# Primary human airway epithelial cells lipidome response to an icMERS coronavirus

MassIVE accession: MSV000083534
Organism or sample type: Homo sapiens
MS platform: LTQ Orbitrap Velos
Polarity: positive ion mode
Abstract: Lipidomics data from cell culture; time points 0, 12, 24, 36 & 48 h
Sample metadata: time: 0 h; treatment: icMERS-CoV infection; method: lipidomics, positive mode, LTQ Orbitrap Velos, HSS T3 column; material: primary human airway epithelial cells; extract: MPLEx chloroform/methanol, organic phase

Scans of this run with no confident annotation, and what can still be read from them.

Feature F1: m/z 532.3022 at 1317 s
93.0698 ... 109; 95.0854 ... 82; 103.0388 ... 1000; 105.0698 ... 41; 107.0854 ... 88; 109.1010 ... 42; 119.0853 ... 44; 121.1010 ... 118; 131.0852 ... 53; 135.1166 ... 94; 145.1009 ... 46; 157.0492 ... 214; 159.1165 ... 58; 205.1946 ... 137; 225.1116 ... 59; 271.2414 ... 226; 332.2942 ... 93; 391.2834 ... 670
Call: Best ion formula, uncertain: C26H47NO8P+. Class: Glycerophospholipids. Confidence 0.83.
Fragment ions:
- 93.0698 C7H9+
- 95.0854 C7H11+
- 103.0388 C4H7O3+
- 105.0698 C8H9+
- 107.0854 C8H11+
- 109.1010 C8H13+
- 119.0853 C9H11+
- 121.1010 C9H13+
- 131.0852 C10H11+
- 135.1166 C10H15+
- 145.1009 C11H13+
- 157.0492 C7H9O4+
- 159.1165 C12H15+
- 205.1946 C15H25+
- 225.1116 C12H17O4+
- 271.2414 C20H31+
- 332.2942 C22H38NO+
- 391.2834 C24H39O4+

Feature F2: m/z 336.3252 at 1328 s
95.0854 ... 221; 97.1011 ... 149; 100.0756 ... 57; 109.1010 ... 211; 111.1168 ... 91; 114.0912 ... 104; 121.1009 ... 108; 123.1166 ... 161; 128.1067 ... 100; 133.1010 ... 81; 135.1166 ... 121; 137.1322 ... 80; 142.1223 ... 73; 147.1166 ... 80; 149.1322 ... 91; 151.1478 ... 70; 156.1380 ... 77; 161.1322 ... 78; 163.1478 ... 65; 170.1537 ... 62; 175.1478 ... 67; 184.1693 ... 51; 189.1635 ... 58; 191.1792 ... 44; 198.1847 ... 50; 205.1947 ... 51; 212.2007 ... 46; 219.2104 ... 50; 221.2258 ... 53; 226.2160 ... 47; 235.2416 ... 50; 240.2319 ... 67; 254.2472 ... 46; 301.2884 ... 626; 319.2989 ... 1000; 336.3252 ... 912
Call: Tentatively the lipid FA 22:2 amide (C22H41NO, [M+H]+). Confidence 0.81.
Fragment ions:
- 95.0854 C7H11+
- 97.1011 C7H13+
- 100.0756 C5H10NO+
- 109.1010 C8H13+
- 111.1168 C8H15+
- 114.0912 C6H12NO+
- 121.1009 C9H13+
- 123.1166 C9H15+
- 128.1067 C7H14NO+
- 133.1010 C10H13+
- 135.1166 C10H15+
- 137.1322 C10H17+
- 142.1223 C8H16NO+
- 147.1166 C11H15+
- 149.1322 C11H17+
- 151.1478 C11H19+
- 156.1380 C9H18NO+
- 161.1322 C12H17+
- 163.1478 C12H19+
- 170.1537 C10H20NO+
- 175.1478 C13H19+
- 184.1693 C11H22NO+
- 191.1792 C14H23+
- 198.1847 C12H24NO+
- 205.1947 C15H25+
- 212.2007 C13H26NO+
- 219.2104 C16H27+
- 221.2258 C16H29+
- 226.2160 C14H28NO+
- 235.2416 C17H31+
- 240.2319 C15H30NO+
- 254.2472 C16H32NO+
- 301.2884 C22H37+
- 319.2989 C22H39O+
- 336.3252 C22H42NO+ precursor

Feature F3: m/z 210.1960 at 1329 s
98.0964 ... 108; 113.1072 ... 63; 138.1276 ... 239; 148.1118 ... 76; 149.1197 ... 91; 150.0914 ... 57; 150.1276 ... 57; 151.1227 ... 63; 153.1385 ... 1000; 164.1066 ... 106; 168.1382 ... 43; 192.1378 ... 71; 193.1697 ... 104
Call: Ion C12H24N3+, likely [M+H]+ of C12H23N3; structure open. Confidence 0.84.
Fragment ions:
- 98.0964 C6H12N+
- 113.1072 C6H13N2+
- 138.1276 C9H16N+
- 150.1276 C10H16N+
- 151.1227 C9H15N2+
- 153.1385 C9H17N2+
- 193.1697 C12H21N2+

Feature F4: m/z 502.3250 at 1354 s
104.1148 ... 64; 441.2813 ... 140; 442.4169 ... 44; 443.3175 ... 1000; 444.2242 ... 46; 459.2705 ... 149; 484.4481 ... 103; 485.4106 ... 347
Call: Composition C24H50NNaO6P+; not identified further. This scan alone may not settle the call.

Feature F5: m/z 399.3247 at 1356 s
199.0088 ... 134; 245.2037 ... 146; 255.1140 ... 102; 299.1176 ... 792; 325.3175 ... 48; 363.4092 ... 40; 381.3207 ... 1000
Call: Composition C27H43O2+; not identified further. This scan alone may not settle the call. Some main peaks are unassigned, so the spectrum may be mixed.

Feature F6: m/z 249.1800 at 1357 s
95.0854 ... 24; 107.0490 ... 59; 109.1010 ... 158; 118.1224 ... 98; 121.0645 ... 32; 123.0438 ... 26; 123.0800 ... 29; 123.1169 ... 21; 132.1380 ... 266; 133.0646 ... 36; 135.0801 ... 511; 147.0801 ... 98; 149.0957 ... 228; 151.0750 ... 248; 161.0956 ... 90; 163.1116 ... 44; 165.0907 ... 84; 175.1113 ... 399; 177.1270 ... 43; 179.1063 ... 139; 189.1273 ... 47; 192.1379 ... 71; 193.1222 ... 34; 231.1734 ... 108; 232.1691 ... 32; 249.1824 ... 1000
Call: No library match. No confident formula. By mass alone: 132.1380 C7H18NO+, 118.1224 C6H16NO+.

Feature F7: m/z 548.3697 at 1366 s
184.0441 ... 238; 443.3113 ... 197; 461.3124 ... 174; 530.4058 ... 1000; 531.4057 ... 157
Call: Best ion formula, uncertain: C28H55NO7P+. Some main peaks are unassigned, so the spectrum may be mixed.

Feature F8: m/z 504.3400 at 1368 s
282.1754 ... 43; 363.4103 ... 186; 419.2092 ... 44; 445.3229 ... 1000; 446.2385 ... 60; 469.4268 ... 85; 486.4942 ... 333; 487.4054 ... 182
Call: Composition C24H52NNaO6P+; not identified further. This scan alone may not settle the call. Some main peaks are unassigned, so the spectrum may be mixed.

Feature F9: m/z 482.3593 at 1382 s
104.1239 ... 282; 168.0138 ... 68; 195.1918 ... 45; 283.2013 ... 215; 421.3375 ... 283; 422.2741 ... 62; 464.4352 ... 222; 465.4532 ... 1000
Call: Composition C24H53NO6P+; not identified further. This scan alone may not settle the call. Some main peaks are unassigned, so the spectrum may be mixed.

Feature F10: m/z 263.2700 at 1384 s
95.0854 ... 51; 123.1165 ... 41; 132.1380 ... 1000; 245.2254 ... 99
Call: Best ion formula, uncertain: C14H35N2O2+. Confidence 0.74.
Fragment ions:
- 95.0854 C7H11+
- 123.1165 C9H15+
- 132.1380 C7H18NO+

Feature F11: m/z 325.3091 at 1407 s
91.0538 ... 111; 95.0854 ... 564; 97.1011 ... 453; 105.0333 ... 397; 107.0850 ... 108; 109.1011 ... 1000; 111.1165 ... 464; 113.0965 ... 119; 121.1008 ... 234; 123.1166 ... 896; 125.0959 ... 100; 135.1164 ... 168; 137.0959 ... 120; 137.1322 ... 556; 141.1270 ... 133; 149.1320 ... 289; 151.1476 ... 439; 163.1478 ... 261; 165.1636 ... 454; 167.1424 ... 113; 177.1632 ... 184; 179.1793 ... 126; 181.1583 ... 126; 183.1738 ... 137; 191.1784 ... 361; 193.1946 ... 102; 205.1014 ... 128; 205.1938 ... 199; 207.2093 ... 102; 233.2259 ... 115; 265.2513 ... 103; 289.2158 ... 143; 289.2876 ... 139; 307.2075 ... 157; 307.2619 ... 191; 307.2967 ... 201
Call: Ion C21H41O2+, likely [M+H]+ of C21H40O2; structure open. Confidence 0.88.
Fragment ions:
- 91.0538 C7H7+
- 95.0854 C7H11+
- 97.1011 C7H13+
- 107.0850 C8H11+
- 109.1011 C8H13+
- 111.1165 C8H15+
- 113.0965 C7H13O+
- 121.1008 C9H13+
- 123.1166 C9H15+
- 125.0959 C8H13O+
- 135.1164 C10H15+
- 137.0959 C9H13O+
- 137.1322 C10H17+
- 141.1270 C9H17O+
- 149.1320 C11H17+
- 151.1476 C11H19+
- 163.1478 C12H19+
- 165.1636 C12H21+
- 167.1424 C11H19O+
- 177.1632 C13H21+
- 179.1793 C13H23+
- 181.1583 C12H21O+
- 183.1738 C12H23O+
- 193.1946 C14H25+
- 265.2513 C18H33O+
- 289.2876 C21H37+

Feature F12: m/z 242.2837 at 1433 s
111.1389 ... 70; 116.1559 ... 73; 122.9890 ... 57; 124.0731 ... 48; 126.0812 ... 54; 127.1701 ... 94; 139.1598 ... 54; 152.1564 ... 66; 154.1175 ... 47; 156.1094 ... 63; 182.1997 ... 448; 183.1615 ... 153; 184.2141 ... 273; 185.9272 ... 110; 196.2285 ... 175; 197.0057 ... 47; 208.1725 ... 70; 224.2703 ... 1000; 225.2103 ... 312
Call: Best ion formula, uncertain: C16H36N+. Some main peaks are unassigned, so the spectrum may be mixed.

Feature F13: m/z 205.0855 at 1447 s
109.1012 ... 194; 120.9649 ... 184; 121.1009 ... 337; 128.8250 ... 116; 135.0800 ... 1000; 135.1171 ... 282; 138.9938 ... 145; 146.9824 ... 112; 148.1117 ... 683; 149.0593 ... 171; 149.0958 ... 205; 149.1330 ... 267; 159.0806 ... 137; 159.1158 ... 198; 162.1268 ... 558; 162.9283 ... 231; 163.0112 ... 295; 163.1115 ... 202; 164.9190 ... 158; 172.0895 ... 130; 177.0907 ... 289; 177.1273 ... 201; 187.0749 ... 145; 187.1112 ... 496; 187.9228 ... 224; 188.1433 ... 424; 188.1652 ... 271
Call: Best ion formula, uncertain: C12H13O3+. This spectrum alone may not be enough to confirm it.

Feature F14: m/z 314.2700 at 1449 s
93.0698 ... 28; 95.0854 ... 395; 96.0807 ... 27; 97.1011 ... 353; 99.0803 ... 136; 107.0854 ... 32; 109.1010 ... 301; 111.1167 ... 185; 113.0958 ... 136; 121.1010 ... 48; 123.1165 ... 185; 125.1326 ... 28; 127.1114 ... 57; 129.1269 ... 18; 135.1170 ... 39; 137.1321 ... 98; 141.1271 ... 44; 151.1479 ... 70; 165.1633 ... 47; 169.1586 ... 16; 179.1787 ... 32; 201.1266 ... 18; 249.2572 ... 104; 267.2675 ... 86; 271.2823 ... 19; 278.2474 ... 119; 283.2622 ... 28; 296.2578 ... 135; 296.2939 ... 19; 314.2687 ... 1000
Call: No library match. No confident formula. By mass alone: 165.1633 C12H21+, 151.1479 C11H19+, 141.1271 C9H17O+, 137.1321 C10H17+, 127.1114 C8H15O+, 125.1326 C9H17+, 123.1165 C9H15+, 113.0958 C7H13O+, 111.1167 C8H15+, 109.1010 C8H13+, 107.0854 C8H11+, 99.0803 C6H11O+, 97.1011 C7H13+, 96.0807 C6H10N+, 95.0854 C7H11+, 93.0698 C7H9+.

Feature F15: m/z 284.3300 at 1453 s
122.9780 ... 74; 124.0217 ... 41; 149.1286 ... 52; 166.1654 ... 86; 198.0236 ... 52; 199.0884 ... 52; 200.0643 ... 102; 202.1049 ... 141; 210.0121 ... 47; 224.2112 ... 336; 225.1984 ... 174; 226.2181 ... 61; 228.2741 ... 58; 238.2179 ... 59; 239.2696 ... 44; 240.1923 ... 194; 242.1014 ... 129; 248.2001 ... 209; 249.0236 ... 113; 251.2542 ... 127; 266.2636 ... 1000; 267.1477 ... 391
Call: Best ion formula, uncertain: C19H42N+. Some main peaks are unassigned, so the spectrum may be mixed.

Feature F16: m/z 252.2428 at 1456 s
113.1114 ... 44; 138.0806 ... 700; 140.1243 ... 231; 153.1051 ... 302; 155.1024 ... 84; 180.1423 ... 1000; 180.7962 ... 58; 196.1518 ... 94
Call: Composition C15H30N3+; not identified further. This scan alone may not settle the call. Some main peaks are unassigned, so the spectrum may be mixed.
